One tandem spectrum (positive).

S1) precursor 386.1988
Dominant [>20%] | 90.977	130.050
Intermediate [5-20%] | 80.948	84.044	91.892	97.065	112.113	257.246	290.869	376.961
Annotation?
Low-mass fragments fit 130.050 C5H8NO3+, 97.065 C6H9O+, 84.044 C4H6NO+. Retention time: 5.0 min.

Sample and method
Organism or sample type: Mus sp.
Instrument: Q Exactive
Preparation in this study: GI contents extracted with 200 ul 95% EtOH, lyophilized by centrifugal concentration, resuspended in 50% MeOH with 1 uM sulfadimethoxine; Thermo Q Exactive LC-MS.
Material: small intestine lumen contents
Data set: Mice GI lumen contents
MassIVE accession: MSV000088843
